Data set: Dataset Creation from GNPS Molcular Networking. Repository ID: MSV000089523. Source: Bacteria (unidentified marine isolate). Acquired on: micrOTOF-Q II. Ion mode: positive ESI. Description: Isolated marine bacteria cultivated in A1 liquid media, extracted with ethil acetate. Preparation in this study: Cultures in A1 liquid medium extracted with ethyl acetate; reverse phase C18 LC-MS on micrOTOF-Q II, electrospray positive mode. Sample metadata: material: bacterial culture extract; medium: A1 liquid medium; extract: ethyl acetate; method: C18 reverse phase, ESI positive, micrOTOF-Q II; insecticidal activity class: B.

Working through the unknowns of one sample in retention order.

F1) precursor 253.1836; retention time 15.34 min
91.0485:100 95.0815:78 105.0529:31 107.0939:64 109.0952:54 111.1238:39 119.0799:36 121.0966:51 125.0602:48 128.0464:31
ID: Unknown.

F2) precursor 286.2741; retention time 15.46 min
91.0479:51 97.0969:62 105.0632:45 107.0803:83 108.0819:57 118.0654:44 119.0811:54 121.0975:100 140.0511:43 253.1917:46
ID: Tentative composition C17H36NO2+. Some main peaks are unassigned, so the spectrum may be mixed.

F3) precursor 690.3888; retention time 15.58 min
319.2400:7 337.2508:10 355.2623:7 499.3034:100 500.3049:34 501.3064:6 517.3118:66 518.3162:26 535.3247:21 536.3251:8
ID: Candidate ion formulas, none certain: C37H56NO11+ (98% of fragment height).

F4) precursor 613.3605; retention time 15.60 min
105.0668:4 107.0928:3 337.2553:4 353.2517:7[C17H37O7+] 355.2617:100[C24H35O2+] 356.2633:30 357.2780:3 373.2703:70[C24H37O3+] 374.2727:23 391.2772:5
ID: Tentative composition C32H53O11+.

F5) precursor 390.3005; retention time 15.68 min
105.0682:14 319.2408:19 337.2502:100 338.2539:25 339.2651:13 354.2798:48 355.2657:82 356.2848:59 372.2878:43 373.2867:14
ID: Neutral losses: H2O to 372.2878, 2 H2O to 354.2798.

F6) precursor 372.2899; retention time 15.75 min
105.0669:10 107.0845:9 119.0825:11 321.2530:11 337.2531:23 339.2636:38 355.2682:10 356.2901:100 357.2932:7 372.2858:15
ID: Neutral losses: H2O + NH3 to 337.2531. Candidate ion formulas, none certain: C24H38NO2+ (70% of fragment height). If right, neutral C24H37NO2, [M+H]+. Under C24H38NO2+: main product ions: 337.2531 C24H33O+, 107.0845 C8H11+.

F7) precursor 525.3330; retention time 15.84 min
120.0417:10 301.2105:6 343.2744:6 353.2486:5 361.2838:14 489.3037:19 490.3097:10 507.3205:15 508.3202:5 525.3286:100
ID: Neutral losses: H2O to 507.3205.

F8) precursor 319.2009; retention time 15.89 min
120.0425:15[C7H6NO+ loss of C11H21NO2] 146.0594:8[C9H8NO+ loss of C9H19NO2] 266.1583:11 284.1642:100[C18H22NO2+ loss of H2O + NH3] 285.1691:24 301.2126:8 302.1767:89[C18H24NO3+ loss of NH3] 303.1837:14 304.1895:8 319.1968:34[precursor]
ID: Tentative composition C18H27N2O3+.

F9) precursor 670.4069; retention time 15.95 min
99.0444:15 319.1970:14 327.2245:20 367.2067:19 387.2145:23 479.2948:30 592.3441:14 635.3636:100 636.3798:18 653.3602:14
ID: Neutral losses: H2O + NH3 to 635.3636. Candidate ion formulas, none certain: C35H61NO9P+ (92% of fragment height).

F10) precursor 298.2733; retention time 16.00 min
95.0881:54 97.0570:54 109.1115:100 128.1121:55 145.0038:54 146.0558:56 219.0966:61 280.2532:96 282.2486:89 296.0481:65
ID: Tentative composition C18H36NO2+. Some main peaks are unassigned, so the spectrum may be mixed.

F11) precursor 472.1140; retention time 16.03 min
289.0629:10 317.0637:10 334.0977:21 335.0894:13 362.0894:19 418.0749:20 436.0885:100[C22H18ClF3NO3+ loss of 2 H2O] 437.0965:27[C22H20ClF2O5+ loss of H2FN] 454.0990:20[C22H20ClF3NO4+ loss of H2O] 472.1093:78[precursor]
ID: Tentative composition C22H22ClF3NO5+. Likely class: Quinolines and derivatives.
Candidates for C22H21ClF3NO5 [M+H]+, with the chance of each: Cn1c(=O)c(CCO)c(-c2cc(Cl)cc(CC(O)CO)c2O)c2cc(C(F)(F)F)ccc21: 38% | something else: 62%

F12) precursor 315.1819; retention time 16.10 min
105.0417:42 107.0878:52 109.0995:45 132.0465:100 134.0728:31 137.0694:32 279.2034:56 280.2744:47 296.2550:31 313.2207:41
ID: Neutral losses: HCl to 279.2034.

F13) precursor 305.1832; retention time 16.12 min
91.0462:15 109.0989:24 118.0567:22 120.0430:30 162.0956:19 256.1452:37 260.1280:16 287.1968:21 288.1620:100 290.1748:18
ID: No confident match or formula.

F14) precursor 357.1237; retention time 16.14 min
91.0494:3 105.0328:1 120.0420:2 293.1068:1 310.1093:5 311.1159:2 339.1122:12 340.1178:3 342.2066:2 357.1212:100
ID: Neutral losses: H2O to 339.1122, CH2O2 to 311.1159, CH2O2 + H2O to 293.1068. Candidate ion formulas, none certain: C22H17N2O3+ (94% of fragment height). If right, neutral C22H16N2O3, [M+H]+. Under C22H17N2O3+: main product ions: 339.1122 C22H15N2O2+, 311.1159 C21H15N2O+, 293.1068 C21H13N2+, 120.0420 C7H6NO+, 105.0328 C7H5O+, 91.0494 C2H7N2O2+.

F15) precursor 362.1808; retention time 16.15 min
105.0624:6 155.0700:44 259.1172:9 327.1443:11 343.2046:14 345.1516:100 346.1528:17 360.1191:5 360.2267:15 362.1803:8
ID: Neutral losses: NH3 to 345.1516, H2O + NH3 to 327.1443.

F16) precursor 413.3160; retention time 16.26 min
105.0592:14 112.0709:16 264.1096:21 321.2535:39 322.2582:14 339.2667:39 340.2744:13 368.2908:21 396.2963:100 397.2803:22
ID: Tentative composition C26H41N2O2+. Another ion of the same compound would help confirm this.

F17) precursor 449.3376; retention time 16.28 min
105.0674:11 119.0840:10[C9H11+] 321.2569:22[C24H33+ loss of C2H12N2O4] 339.2664:49 340.2686:12 396.2876:100[C26H38NO2+ loss of 2 H2O + NH3] 397.2904:24 413.3133:79[C26H41N2O2+ loss of 2 H2O] 414.3103:34 431.3264:10[C26H43N2O3+ loss of H2O]
ID: C26H45N2O4+; most likely C26H44N2O4 as [M+H]+. No structure assigned.

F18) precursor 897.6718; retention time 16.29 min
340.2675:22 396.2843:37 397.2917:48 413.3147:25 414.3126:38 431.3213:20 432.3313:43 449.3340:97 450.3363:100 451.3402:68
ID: Tentative composition C52H89N4O8+. Another ion of the same compound would help confirm this.

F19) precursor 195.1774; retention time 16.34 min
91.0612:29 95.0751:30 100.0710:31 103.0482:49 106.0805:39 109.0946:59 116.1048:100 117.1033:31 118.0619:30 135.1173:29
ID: Unknown.

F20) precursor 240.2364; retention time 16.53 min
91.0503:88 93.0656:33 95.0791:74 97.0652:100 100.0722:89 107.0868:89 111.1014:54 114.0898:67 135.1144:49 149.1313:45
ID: No annotation.

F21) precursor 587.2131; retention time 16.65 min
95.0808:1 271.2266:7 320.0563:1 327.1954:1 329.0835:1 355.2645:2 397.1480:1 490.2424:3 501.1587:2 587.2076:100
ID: Candidate ion formulas, none certain: C26H36N4NaO8S+ (88% of fragment height).

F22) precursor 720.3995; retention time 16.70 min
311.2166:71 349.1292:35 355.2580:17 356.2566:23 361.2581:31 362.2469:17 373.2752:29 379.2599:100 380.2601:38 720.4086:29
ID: Candidate ion formulas, none certain: C38H58NO12+ (96% of fragment height).

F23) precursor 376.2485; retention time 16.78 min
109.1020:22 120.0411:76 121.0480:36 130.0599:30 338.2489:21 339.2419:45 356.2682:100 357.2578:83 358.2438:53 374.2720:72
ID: Tentative composition C22H34NO4+. Some main peaks are unassigned, so the spectrum may be mixed.

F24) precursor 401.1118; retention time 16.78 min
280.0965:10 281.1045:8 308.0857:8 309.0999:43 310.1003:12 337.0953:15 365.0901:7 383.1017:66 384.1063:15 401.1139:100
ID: Neutral losses: H2O to 383.1017, 2 H2O to 365.0901, CH2O2 + H2O to 337.0953. Candidate ion formulas, none certain: C21H18N2NaO5+ (87% of fragment height); C16H22N2O8P+ (87% of fragment height); C17H22ClN2O7+ (87% of fragment height). If right, neutral C21H18N2O5, [M+Na]+. Under C21H18N2NaO5+: main product ions: 383.1017 C21H16N2NaO4+, 337.0953 C20H14N2NaO2+, 308.0857 C16H15NNaO4+, 280.0965 C17H14NO3+.

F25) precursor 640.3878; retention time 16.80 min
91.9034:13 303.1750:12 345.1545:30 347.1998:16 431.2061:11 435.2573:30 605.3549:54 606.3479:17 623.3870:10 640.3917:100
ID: Candidate ion formulas, none certain: C30H58NO13+ (80% of fragment height).

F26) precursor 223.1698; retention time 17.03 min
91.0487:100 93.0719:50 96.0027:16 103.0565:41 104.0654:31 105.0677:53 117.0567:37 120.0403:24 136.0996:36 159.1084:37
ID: C14H23O2+; most likely C14H22O2 as [M+H]+. No structure assigned. Some main peaks are unassigned, so the spectrum may be mixed.

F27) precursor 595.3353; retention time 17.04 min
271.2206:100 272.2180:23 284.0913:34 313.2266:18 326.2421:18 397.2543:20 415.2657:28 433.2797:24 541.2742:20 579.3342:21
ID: Neutral losses: C6H10O5 to 433.2797, C6H12O6 to 415.2657.

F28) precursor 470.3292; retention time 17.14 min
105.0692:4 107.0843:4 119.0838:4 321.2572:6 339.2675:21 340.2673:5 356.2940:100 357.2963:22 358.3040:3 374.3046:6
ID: Candidate ion formulas, none certain: C26H48NO4S+ (94% of fragment height). If right, neutral C26H47NO4S, [M+H]+. Under C26H48NO4S+: peaks explained: 340.2673 C20H38NOS+, 119.0838 C9H11+, 107.0843 C8H11+.

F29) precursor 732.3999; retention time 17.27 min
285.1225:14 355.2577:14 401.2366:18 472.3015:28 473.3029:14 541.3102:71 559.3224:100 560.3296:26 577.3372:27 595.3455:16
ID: Candidate ion formulas, none certain: C39H58NO12+ (100% of fragment height).

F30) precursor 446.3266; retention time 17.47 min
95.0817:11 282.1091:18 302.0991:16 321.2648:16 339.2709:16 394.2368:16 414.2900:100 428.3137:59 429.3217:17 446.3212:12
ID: Tentative composition C27H44NO4+. Some main peaks are unassigned, so the spectrum may be mixed.

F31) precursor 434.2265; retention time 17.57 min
373.1701:14[C16H31NaO6P+ loss of C2H7NO] 391.1826:100[C16H33NaO7P+ loss of C2H5N] 392.1902:17 434.2249:29[precursor]
ID: Likely the lipid LPE 13:0 (C18H38NO7P, [M+Na]+).

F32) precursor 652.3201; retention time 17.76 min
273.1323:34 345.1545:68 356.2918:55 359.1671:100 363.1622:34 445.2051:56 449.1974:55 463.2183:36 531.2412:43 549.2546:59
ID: Candidate ion formulas, none certain: C29H50NO15+ (100% of fragment height).

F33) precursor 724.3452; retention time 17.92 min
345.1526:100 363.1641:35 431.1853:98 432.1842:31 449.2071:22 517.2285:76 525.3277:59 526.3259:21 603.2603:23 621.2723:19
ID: Candidate ion formulas, none certain: C31H54N3O16+ (100% of fragment height); C38H50N3O11+ (100% of fragment height); C32H54NO17+ (100% of fragment height).

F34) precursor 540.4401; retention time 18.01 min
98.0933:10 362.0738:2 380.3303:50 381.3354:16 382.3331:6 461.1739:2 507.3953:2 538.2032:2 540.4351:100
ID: Candidate ion formulas, none certain: C35H58NO3+ (47% of fragment height).
